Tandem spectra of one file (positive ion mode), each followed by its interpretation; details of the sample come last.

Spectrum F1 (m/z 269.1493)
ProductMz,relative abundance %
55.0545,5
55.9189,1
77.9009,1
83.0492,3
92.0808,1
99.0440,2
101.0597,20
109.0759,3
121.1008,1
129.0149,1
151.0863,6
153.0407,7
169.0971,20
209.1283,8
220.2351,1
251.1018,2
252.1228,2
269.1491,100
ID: Ion formula probably C13H21N2O4+. The call may need more than this one scan. (p = 0.58). Observed at 3.0 min.
Assigned peaks: 55.0545 C4H7+; 83.0492 C5H7O+; 99.0440 C5H7O2+; 101.0597 C5H9O2+; 109.0759 C6H9N2+; 121.1008 C9H13+; 151.0863 C8H11N2O+; 169.0971 C8H13N2O2+; 209.1283 C11H17N2O2+ (loss of C2H4O2); 252.1228 C13H18NO4+ (loss of NH3); 269.1491 C13H21N2O4+ (precursor)

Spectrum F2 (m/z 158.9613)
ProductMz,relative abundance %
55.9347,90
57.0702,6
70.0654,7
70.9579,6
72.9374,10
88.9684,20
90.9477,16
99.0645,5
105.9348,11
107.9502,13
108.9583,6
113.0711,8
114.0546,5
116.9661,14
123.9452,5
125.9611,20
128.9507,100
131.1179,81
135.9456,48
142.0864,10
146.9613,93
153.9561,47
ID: Likely inorganic or metal-containing ion. (p = 0.80). Observed at 2.9 min.

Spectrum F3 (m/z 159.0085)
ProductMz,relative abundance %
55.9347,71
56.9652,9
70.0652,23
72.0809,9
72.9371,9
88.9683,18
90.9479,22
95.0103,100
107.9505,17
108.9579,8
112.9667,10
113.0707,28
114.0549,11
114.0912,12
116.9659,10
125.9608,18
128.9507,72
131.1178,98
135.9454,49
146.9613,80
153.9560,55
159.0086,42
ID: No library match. No confident formula. Observed at 2.8 min.

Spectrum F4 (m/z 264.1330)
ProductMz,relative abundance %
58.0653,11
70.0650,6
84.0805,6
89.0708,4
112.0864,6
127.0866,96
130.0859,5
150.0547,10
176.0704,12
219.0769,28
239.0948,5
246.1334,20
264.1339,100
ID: Ion formula probably C13H18N3O3+. This ion alone may not settle the call. (p = 0.51). Observed at 2.8 min.
Assigned peaks: 58.0653 C3H8N+; 70.0650 C4H8N+; 84.0805 C5H10N+; 89.0708 C3H9N2O+; 112.0864 C5H10N3+; 127.0866 C6H11N2O+; 130.0859 C6H12NO2+; 150.0547 C8H8NO2+; 176.0704 C10H10NO2+ (loss of C3H8N2O); 219.0769 C11H11N2O3+ (loss of C2H7N); 264.1339 C13H18N3O3+ (precursor)

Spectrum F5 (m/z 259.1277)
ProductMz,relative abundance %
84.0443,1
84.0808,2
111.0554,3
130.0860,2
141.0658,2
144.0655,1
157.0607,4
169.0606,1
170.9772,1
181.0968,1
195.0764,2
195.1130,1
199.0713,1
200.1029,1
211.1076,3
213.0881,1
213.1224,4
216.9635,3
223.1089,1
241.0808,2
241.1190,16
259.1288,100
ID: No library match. Formula candidates: C11H19N2O5+ (score 0.79, explains 68%). The first would be C11H18N2O5 as [M+H]+. Assuming C11H19N2O5+: fragment formulas: 241.1190 C11H17N2O4+, 213.1224 C10H17N2O3+, 211.1076 C10H15N2O3+, 199.0713 C8H11N2O4+, 195.1130 C10H15N2O2+, 195.0764 C9H11N2O3+, 181.0968 C9H13N2O2+, 169.0606 C7H9N2O3+, 157.0607 C6H9N2O3+, 144.0655 C6H10NO3+, 141.0658 C6H9N2O2+, 130.0860 C6H12NO2+, 111.0554 C5H7N2O+, 84.0808 C5H10N+, 84.0443 C4H6NO+. Mass differences fit CH2O2 to 213.1224, C5H7NO3 to 130.0860. Observed at 2.7 min.

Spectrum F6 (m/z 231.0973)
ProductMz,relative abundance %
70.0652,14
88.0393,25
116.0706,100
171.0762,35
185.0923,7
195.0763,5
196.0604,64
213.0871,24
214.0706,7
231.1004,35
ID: Likely Aspartyl-proline, NC(CC(=O)O)C(=O)N1CCCC1C(=O)O or a close isomer (C9H14N2O5, [M+H]+). Likely class: Carboxylic acids and derivatives. (p = 0.71). Observed at 2.8 min.
Assigned peaks: 70.0652 C4H8N+; 88.0393 C3H6NO2+; 116.0706 C5H10NO2+; 171.0762 C7H11N2O3+ (loss of C2H4O2); 185.0923 C8H13N2O3+ (loss of CH2O2); 195.0763 C9H11N2O3+ (loss of 2 H2O); 196.0604 C9H10NO4+ (loss of H2O + NH3); 213.0871 C9H13N2O4+ (loss of H2O); 214.0706 C9H12NO5+ (loss of NH3)
Structure candidates for C9H14N2O5 [M+H]+, most likely first: 0.71 Aspartyl-proline, NC(CC(=O)O)C(=O)N1CCCC1C(=O)O; 0.29 something else

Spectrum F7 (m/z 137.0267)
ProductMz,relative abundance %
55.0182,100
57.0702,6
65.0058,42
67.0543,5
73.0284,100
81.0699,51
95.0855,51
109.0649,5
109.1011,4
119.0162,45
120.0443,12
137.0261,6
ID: Tentatively 3-methylsulfinylpropanoic acid, C[S+]([O-])CCC(=O)O (C4H8O3S, [M+H]+). (p = 0.69). Observed at 2.8 min.
Assigned peaks: 55.0182 C3H3O+ (loss of CH6O2S); 57.0702 C4H9+ (loss of SO3); 65.0058 CH5OS+ (loss of C3H4O2); 73.0284 C3H5O2+ (loss of CH4OS); 119.0162 C4H7O2S+ (loss of H2O); 137.0261 C4H9O3S+ (precursor)
Structure candidates for C4H8O3S [M+H]+, most likely first: 0.69 3-methylsulfinylpropanoic acid, C[S+]([O-])CCC(=O)O; 0.31 something else

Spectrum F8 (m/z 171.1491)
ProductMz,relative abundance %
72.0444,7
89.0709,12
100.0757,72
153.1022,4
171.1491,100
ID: C9H19N2O+; most likely C9H18N2O as [M+H]+. No structure assigned. (p = 0.71). Observed at 2.7 min.
Assigned peaks: 72.0444 C3H6NO+ (loss of C6H13N); 89.0709 C3H9N2O+ (loss of C6H10); 100.0757 C5H10NO+ (loss of C4H9N); 171.1491 C9H19N2O+ (precursor)
Structure candidates for C9H18N2O [M+H]+, most likely first: 0.11 N-(3-pyrrolidin-1-ylpropyl)acetamide, CC(=O)NCCCN1CCCC1 (in silico); 0.89 something else

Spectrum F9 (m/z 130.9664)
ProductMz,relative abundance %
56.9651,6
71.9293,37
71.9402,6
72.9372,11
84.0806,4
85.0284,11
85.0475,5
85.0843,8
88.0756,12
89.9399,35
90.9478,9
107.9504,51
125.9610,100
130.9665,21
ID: Likely inorganic or metal-containing ion. (p = 0.80). Observed at 2.9 min.

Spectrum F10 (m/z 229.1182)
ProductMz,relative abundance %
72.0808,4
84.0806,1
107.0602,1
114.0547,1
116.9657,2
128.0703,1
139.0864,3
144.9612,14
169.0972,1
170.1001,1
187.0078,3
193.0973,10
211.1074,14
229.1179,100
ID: Composition C10H17N2O4+; not identified further. Likely class: Carboxylic acids and derivatives. A better scan would help confirm this. (p = 0.97). Observed at 2.9 min.
Assigned peaks: 72.0808 C4H10N+; 84.0806 C5H10N+; 107.0602 C6H7N2+; 114.0547 C5H8NO2+; 128.0703 C6H10NO2+; 139.0864 C7H11N2O+ (loss of C3H6O3); 169.0972 C8H13N2O2+ (loss of C2H4O2); 193.0973 C10H13N2O2+ (loss of 2 H2O); 211.1074 C10H15N2O3+ (loss of H2O); 229.1179 C10H17N2O4+ (precursor)

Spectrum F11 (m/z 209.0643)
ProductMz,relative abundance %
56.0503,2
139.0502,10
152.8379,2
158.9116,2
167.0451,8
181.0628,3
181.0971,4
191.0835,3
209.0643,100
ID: Composition C6H10N4NaO3+; not identified further. This ion alone may not settle the call. Observed at 2.8 min.

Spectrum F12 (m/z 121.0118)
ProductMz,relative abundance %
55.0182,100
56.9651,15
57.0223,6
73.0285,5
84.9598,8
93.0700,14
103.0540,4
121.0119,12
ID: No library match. No confident formula. By mass alone: 73.0285 C3H5O2+, 55.0182 C3H3O+. Observed at 2.8 min.

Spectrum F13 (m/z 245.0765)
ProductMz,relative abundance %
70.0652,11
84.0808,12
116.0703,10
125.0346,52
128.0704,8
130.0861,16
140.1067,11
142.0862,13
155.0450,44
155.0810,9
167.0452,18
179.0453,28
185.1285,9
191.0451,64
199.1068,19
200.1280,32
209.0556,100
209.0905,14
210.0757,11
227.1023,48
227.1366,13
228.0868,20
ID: Tentatively Pseudouridine, O=c1[nH]cc(C2OC(CO)C(O)C2O)c(=O)[nH]1 (C9H12N2O6, [M+H]+). Likely class: Nucleoside and nucleotide analogues. (p = 0.56). Observed at 2.7 min.
Assigned peaks: 70.0652 C4H8N+; 84.0808 C5H10N+; 116.0703 C5H10NO2+; 125.0346 C5H5N2O2+; 128.0704 C6H10NO2+; 130.0861 C6H12NO2+; 142.0862 C7H12NO2+; 155.0450 C6H7N2O3+ (loss of C3H6O3); 155.0810 C7H11N2O2+ (loss of C2H2O4); 167.0452 C7H7N2O3+ (loss of C2H6O3); 179.0453 C8H7N2O3+ (loss of CH6O3); 191.0451 C9H7N2O3+ (loss of 3 H2O); 209.0556 C9H9N2O4+ (loss of 2 H2O)
Structure candidates for C9H12N2O6 [M+H]+, most likely first: 0.56 Pseudouridine, O=c1[nH]cc(C2OC(CO)C(O)C2O)c(=O)[nH]1; 0.13 5-(3,4,5-trihydroxyoxan-2-yl)-1H-pyrimidine-2,4-dione, O=c1[nH]cc(C2OCC(O)C(O)C2O)c(=O)[nH]1; 0.31 something else

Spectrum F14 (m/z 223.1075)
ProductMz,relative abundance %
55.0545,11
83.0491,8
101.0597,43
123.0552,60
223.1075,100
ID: Tentatively 5-(3-carbamoylpyridin-1-ium-1-yl)pentanoic acid, NC(=O)c1ccc[n+](CCCCC(=O)O)c1 or a related isomer (C11H15N2O3, [M]+). (p = 0.52). Observed at 2.8 min.
Assigned peaks: 55.0545 C4H7+; 83.0491 C5H7O+; 101.0597 C5H9O2+; 123.0552 C6H7N2O+; 223.1075 C11H15N2O3+ (precursor)
Structure candidates for C11H15N2O3 [M]+, most likely first: 0.48 5-(3-carbamoylpyridin-1-ium-1-yl)pentanoic acid, NC(=O)c1ccc[n+](CCCCC(=O)O)c1; 0.12 5-(4-carbamoylpyridin-1-ium-1-yl)pentanoic acid, NC(=O)c1cc[n+](CCCCC(=O)O)cc1; 0.40 something else

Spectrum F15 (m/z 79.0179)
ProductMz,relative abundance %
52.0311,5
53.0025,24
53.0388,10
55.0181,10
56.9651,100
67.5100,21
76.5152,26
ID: Composition C5H3O+; not identified further. This ion alone may not settle the call. Much of the strong signal is not assigned to this ion. Observed at 2.8 min.

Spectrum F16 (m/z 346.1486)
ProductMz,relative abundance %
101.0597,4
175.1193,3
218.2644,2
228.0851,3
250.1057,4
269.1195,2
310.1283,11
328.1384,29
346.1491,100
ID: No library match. No confident formula. Mass differences fit H2O to 328.1384, 2 H2O to 310.1283. By mass alone: 101.0597 C5H9O2+. Observed at 2.9 min.

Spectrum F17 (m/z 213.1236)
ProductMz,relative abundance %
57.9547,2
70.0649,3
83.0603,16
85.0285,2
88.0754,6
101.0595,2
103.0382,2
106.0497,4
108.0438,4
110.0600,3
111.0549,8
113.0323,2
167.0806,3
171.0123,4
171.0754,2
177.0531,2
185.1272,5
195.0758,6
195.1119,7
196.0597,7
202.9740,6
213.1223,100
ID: C10H17N2O3+; most likely C10H16N2O3 as [M+H]+. No structure assigned. Likely class: Carboxylic acids and derivatives. A better scan would help confirm this. (p = 0.76). Observed at 2.7 min.
Assigned peaks: 70.0649 C4H8N+; 83.0603 C4H7N2+; 85.0285 C4H5O2+; 88.0754 C4H10NO+; 101.0595 C5H9O2+; 103.0382 C4H7O3+; 106.0497 C3H8NO3+; 108.0438 C6H6NO+; 110.0600 C6H8NO+; 111.0549 C5H7N2O+; 167.0806 C8H11N2O2+ (loss of C2H6O); 171.0754 C7H11N2O3+ (loss of C3H6); 195.1119 C10H15N2O2+ (loss of H2O); 213.1223 C10H17N2O3+ (precursor)

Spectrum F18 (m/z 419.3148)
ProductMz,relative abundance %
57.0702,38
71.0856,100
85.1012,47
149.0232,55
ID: C26H43O4+; most likely C26H42O4 as [M+H]+. No structure assigned. Likely class: Benzene and substituted derivatives. (p = 0.98). Observed at 2.8 min.
Assigned peaks: 57.0702 C4H9+; 71.0856 C5H11+; 85.1012 C6H13+; 149.0232 C8H5O3+
Structure candidates for C26H42O4 [M+H]+, most likely first: 0.30 Diisononyl phthalate, CC(C)CCCCCCOC(=O)c1ccccc1C(=O)OCCCCCCC(C)C; 0.05 Bis(3,5,5-trimethylhexyl) phthalate, CC(CCOC(=O)c1ccccc1C(=O)OCCC(C)CC(C)(C)C)CC(C)(C)C; 0.03 bis(2,4-dimethylheptyl) benzene-1,2-dicarboxylate, CCCC(C)CC(C)COC(=O)c1ccccc1C(=O)OCC(C)CC(C)CCC; 0.62 something else

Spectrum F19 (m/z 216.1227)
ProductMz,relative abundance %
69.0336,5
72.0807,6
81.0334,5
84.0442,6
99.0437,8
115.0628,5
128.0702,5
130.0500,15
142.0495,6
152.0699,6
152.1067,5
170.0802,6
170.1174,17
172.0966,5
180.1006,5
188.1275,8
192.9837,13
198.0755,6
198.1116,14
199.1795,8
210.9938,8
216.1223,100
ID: C10H18NO4+; most likely C10H17NO4 as [M+H]+. No structure assigned. (p = 0.82). Observed at 2.8 min.
Assigned peaks: 69.0336 C4H5O+; 72.0807 C4H10N+; 81.0334 C5H5O+; 84.0442 C4H6NO+; 99.0437 C5H7O2+; 128.0702 C6H10NO2+ (loss of C4H8O2); 130.0500 C5H8NO3+ (loss of C5H10O); 142.0495 C6H8NO3+ (loss of C4H10O); 152.0699 C8H10NO2+ (loss of C2H8O2); 152.1067 C9H14NO+ (loss of CH2O2 + H2O); 170.0802 C8H12NO3+ (loss of C2H6O); 170.1174 C9H16NO2+ (loss of CH2O2); 172.0966 C8H14NO3+ (loss of C2H4O); 188.1275 C9H18NO3+ (loss of CO); 198.1116 C10H16NO3+ (loss of H2O); 216.1223 C10H18NO4+ (precursor)
Structure candidates for C10H17NO4 [M+H]+, most likely first: 0.24 3-methyl-2-(4-oxopentanoylamino)butanoic acid, CC(=O)CCC(=O)NC(C(=O)O)C(C)C; 0.07 CC(C)C(C(=O)O)N1CCCC1C(=O)O; 0.05 3-methyl-2-(5-oxopentanoylamino)butanoic acid, CC(C)C(NC(=O)CCCC=O)C(=O)O; 0.64 something else

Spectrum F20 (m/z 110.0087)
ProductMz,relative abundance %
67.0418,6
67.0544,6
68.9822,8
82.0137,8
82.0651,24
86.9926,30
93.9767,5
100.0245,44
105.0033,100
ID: Reads as magnesium adduct ion (MgC3H4NO2+). (p = 0.96). Observed at 2.9 min.

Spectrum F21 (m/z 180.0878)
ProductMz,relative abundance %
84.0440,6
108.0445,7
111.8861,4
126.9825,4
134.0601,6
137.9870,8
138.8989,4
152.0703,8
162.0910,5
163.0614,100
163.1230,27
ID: C7H10N5O+; most likely C7H9N5O as [M+H]+. No structure assigned. (p = 0.79). Observed at 2.9 min.
Assigned peaks: 84.0440 C4H6NO+ (loss of C3H4N4); 163.0614 C7H7N4O+ (loss of NH3)
Structure candidates for C7H9N5O [M+H]+, most likely first: 0.40 7-deaza-7-aminomethyl-guanine, NCc1c[nH]c2[nH]c(N)nc(=O)c12; 0.60 something else

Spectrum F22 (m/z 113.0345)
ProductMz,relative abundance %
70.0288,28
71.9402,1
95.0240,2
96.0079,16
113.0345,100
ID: [M+H]+ of C4H4N2O2, probably Uracil, O=c1cc[nH]c(=O)[nH]1. Likely class: Diazines. (p = 0.80). Observed at 2.9 min.
Assigned peaks: 70.0288 C3H4NO+ (loss of HNCO); 95.0240 C4H3N2O+ (loss of H2O); 96.0079 C4H2NO2+ (loss of NH3); 113.0345 C4H5N2O2+ (precursor)
Structure candidates for C4H4N2O2 [M+H]+, most likely first: 0.80 Uracil, O=c1cc[nH]c(=O)[nH]1; 0.20 something else

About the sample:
Sample origin: Homo sapiens
Treatment: vegan diet
Method: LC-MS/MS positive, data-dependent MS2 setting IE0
Extract: wet
Material: stool
Title: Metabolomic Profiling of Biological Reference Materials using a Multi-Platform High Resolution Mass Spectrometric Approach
Keywords: Metabolomics, Biofluid
MassIVE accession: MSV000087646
